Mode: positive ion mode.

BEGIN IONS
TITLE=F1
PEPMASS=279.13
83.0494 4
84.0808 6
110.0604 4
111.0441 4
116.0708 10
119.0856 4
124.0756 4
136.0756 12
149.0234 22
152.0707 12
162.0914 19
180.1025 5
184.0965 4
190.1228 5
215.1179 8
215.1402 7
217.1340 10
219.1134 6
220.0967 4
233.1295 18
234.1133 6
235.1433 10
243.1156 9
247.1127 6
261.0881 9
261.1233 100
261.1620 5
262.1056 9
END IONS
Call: By mass alone: 152.0707 C8H10NO2+, 136.0756 C8H10NO+, 116.0708 C5H10NO2+, 84.0808 C5H10N+. Retention 123 s.

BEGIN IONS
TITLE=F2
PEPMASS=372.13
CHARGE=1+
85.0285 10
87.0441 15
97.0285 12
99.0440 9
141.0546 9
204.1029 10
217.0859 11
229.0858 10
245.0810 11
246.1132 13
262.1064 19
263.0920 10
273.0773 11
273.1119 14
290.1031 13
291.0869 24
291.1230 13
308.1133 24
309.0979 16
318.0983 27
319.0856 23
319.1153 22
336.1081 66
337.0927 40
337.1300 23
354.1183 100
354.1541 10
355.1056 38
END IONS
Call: By mass alone: 141.0546 C7H9O3+, 99.0440 C5H7O2+, 97.0285 C5H5O2+, 87.0441 C4H7O2+, 85.0285 C4H5O2+. Retention 123 s.

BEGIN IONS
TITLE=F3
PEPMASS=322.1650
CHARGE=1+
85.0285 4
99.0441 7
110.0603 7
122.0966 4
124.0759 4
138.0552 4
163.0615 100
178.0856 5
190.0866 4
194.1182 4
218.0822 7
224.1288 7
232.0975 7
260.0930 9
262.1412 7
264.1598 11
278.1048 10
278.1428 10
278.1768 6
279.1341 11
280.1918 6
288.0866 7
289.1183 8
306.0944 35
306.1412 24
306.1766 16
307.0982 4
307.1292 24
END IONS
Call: By mass alone: 110.0603 C6H8NO+, 99.0441 C5H7O2+. Retention 126 s.

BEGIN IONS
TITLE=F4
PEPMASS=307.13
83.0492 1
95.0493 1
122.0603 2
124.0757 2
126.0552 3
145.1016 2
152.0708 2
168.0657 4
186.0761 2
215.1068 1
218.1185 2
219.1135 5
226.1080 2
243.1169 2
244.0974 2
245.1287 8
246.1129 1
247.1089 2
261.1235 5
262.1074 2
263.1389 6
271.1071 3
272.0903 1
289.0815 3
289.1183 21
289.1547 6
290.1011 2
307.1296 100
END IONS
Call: By mass alone: 168.0657 C8H10NO3+, 152.0708 C8H10NO2+, 145.1016 C11H13+, 126.0552 C6H8NO2+, 124.0757 C7H10NO+, 122.0603 C7H8NO+, 95.0493 C6H7O+, 83.0492 C5H7O+. Retention 128 s.

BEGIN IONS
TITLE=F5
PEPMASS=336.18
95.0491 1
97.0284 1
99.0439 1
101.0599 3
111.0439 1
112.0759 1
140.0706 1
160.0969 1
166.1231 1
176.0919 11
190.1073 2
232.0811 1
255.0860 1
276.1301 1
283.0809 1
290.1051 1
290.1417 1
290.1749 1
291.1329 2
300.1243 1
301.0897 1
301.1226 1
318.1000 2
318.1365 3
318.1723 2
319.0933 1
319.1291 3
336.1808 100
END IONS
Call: By mass alone: 166.1231 C10H16NO+, 160.0969 C7H14NO3+, 140.0706 C7H10NO2+, 112.0759 C6H10NO+, 111.0439 C6H7O2+, 101.0599 C5H9O2+, 99.0439 C5H7O2+, 97.0284 C5H5O2+, 95.0491 C6H7O+. Retention 129 s.

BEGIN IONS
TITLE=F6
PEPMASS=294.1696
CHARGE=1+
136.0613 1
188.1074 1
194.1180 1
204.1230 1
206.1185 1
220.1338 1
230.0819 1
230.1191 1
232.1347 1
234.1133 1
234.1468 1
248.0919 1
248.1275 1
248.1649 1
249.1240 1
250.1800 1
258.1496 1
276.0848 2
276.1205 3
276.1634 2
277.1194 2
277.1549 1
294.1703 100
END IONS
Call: By mass alone: 136.0613 C5H6N5+. Retention 129 s.

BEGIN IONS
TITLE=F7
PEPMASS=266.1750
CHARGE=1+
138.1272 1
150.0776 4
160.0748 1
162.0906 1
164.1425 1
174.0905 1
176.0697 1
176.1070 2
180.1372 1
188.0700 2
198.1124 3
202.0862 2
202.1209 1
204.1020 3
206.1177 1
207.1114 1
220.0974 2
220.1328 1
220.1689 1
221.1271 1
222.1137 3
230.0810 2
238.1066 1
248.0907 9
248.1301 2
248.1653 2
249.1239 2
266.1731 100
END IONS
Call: Unassigned. Retention 130 s.

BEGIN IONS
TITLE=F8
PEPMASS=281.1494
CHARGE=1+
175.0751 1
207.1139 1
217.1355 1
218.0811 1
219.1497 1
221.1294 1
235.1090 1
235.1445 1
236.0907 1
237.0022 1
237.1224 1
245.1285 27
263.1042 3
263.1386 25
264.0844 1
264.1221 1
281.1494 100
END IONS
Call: Unknown. Retention 130 s.

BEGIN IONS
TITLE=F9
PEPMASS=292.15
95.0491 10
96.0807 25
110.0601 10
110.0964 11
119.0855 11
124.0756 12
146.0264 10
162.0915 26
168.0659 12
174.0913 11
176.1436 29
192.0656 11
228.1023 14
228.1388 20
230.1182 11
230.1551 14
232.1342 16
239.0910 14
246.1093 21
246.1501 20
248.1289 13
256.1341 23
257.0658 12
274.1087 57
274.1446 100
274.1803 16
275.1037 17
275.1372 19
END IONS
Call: Reads as calcium adduct ion (CaC11H28N2O2S+). (p = 0.53). Retention 132 s.

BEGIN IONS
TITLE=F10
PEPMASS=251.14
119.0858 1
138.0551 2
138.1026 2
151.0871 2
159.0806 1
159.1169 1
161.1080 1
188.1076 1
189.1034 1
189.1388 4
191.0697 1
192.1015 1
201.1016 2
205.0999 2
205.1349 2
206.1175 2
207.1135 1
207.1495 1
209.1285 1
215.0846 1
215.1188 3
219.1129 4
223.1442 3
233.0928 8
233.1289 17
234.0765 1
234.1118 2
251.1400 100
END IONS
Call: By mass alone: 151.0871 C8H11N2O+, 138.0551 C7H8NO2+, 119.0858 C9H11+. Retention 134 s.

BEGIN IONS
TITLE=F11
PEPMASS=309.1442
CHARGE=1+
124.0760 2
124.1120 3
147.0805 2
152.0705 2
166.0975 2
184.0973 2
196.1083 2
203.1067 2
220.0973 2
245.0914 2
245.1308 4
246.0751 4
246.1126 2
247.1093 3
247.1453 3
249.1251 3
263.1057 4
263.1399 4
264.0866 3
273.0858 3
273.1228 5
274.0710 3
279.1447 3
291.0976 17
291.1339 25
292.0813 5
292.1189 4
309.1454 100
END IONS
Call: By mass alone: 166.0975 C8H12N3O+, 152.0705 C8H10NO2+, 124.1120 C8H14N+, 124.0760 C7H10NO+. Retention 134 s.

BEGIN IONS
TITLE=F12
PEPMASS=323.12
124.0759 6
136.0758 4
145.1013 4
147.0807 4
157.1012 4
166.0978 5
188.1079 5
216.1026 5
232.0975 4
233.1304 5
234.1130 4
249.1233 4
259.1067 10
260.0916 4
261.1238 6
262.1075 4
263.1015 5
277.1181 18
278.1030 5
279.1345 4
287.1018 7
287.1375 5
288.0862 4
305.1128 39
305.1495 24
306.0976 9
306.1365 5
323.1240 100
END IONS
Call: By mass alone: 157.1012 C12H13+, 145.1013 C11H13+, 136.0758 C8H10NO+, 124.0759 C7H10NO+. Retention 134 s.

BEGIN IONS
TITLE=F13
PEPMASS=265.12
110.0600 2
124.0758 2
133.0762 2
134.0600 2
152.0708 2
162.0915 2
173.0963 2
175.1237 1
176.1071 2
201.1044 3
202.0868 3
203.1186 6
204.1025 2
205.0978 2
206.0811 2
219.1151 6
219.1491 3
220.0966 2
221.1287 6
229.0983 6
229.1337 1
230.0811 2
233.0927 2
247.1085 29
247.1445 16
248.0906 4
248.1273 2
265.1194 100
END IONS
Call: By mass alone: 152.0708 C8H10NO2+, 133.0762 C8H9N2+, 124.0758 C7H10NO+, 110.0600 C6H8NO+. Retention 138 s.

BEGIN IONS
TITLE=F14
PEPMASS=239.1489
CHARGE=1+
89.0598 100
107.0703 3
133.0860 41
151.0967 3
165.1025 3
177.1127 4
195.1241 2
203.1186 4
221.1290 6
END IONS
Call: By mass alone: 133.0860 C6H13O3+, 89.0598 C4H9O2+. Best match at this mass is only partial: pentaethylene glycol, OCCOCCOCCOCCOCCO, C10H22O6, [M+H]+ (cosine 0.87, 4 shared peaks). Retention 140 s.

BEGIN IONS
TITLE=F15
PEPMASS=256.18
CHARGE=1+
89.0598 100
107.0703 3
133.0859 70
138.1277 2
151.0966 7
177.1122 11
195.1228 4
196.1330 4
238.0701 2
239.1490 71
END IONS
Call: Not annotated. Retention 141 s.

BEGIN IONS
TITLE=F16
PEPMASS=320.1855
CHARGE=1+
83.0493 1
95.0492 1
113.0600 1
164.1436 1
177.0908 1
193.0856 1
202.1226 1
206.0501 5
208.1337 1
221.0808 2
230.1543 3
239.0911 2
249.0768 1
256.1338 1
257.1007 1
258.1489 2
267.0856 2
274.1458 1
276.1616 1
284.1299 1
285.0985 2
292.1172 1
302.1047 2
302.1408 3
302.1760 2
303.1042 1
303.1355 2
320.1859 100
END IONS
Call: By mass alone: 164.1436 C11H18N+, 113.0600 C6H9O2+, 95.0492 C6H7O+, 83.0493 C5H7O+. Retention 143 s.

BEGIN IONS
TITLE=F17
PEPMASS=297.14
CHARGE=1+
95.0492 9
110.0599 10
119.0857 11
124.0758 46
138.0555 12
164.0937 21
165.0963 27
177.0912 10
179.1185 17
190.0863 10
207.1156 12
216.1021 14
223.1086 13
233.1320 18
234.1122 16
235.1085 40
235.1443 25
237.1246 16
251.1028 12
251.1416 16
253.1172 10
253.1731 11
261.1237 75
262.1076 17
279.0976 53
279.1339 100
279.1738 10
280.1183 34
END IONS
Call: Reads as calcium adduct ion (CaC9H27N3O3S+). (p = 0.55). Retention 144 s.

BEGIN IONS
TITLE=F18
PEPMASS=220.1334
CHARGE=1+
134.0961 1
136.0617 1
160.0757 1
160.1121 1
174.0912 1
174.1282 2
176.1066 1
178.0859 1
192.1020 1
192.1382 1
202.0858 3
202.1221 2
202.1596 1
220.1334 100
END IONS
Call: By mass alone: 174.1282 C12H16N+, 160.1121 C11H14N+, 134.0961 C9H12N+. Retention 144 s.

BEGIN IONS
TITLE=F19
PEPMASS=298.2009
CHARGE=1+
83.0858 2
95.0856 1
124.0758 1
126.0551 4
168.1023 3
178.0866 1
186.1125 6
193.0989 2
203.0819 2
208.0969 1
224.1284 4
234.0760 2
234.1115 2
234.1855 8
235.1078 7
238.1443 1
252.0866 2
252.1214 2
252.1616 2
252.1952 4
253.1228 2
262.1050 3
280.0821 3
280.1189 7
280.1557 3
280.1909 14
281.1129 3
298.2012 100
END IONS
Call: By mass alone: 168.1023 C9H14NO2+, 126.0551 C6H8NO2+, 124.0758 C7H10NO+, 95.0856 C7H11+, 83.0858 C6H11+. Retention 144 s.

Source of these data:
Source given for the study: environmental samples
Instrument: Q Exactive
Material: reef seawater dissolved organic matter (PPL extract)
Extract: solid-phase extraction (PPL)
Setting: coral reef, Moorea
Project: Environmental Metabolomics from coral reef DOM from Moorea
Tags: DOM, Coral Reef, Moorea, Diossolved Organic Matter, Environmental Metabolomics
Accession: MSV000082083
